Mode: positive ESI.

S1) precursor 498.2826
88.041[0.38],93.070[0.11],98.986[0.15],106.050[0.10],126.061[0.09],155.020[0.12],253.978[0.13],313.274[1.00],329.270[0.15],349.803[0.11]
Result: Likely the lipid LPS 16:0 (C22H44NO9P, [M+H]+). RT 4.6 min.

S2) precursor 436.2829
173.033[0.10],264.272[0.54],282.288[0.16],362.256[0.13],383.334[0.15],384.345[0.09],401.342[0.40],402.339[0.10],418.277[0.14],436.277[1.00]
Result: No confident match or formula. RT 4.5 min.

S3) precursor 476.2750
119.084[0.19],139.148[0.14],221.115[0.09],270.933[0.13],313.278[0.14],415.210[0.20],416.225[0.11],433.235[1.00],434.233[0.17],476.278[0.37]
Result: Likely the lipid LPE 16:0 (C21H44NO7P, [M+Na]+). RT 4.7 min.

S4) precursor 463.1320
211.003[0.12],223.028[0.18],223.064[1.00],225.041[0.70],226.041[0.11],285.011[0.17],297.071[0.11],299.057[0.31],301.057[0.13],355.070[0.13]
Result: Tentative composition C23H22F3N2O3S+. A better scan would help confirm this. RT 6.1 min.

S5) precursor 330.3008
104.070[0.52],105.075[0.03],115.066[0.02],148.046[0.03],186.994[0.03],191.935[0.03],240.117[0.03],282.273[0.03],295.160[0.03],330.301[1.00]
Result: Tentative composition C19H40NO3+. RT 4.5 min.

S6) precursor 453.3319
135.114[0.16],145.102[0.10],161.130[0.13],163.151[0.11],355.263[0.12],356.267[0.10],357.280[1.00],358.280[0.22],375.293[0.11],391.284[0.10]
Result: Low-mass fragments fit 145.102 C11H13+. RT 3.8 min.

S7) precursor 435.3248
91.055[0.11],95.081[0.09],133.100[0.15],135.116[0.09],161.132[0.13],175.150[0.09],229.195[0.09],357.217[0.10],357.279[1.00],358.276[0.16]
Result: Losses from the precursor: C6H6 to 357.279. Tentative composition C30H43O2+. RT 3.8 min.

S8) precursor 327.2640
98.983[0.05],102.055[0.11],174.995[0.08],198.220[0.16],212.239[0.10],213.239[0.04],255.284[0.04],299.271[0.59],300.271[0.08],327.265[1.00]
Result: Losses from the precursor: C5H7NO3 to 198.220. Tentative composition C18H35N2O3+. A better scan would help confirm this. RT 3.8 min.

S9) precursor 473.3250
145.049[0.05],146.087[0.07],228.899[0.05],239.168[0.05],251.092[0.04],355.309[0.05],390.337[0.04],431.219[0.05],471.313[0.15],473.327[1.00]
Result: Tentative composition C29H45O5+. A better scan would help confirm this. RT 4.3 min.

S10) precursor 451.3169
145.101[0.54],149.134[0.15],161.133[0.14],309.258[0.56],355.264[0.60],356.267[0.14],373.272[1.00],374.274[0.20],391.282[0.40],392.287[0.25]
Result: Losses from the precursor: C6H6 to 373.272. Low-mass fragments fit 161.133 C12H17+, 149.134 C11H17+, 145.101 C11H13+. Ranked ion formulas (unconfirmed): C25H43N2O5+ (score 0.48, explains 80%). RT 3.9 min.

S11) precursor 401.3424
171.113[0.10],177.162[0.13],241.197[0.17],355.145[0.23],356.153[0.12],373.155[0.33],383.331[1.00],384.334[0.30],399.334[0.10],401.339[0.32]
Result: Losses from the precursor: H2O to 383.331. The ion is C27H45O2+. RT 4.5 min.

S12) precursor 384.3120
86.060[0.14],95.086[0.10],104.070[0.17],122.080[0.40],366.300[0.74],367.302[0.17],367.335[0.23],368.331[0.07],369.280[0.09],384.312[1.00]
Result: Losses from the precursor: H2O to 366.300. Tentative composition C22H42NO4+. RT 5.3 min.

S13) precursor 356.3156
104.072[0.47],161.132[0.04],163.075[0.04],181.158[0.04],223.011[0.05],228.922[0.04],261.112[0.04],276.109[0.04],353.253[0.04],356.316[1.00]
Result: Tentative composition C21H42NO3+. RT 4.7 min.

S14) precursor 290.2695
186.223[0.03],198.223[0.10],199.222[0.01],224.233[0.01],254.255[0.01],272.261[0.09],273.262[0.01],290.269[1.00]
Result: Tentative composition C16H36NO3+. A better scan would help confirm this. RT 3.7 min.

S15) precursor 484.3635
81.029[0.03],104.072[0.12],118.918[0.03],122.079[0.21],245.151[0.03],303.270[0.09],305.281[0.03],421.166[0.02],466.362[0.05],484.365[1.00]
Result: Tentative composition C27H50NO6+. A better scan would help confirm this. RT 4.9 min.
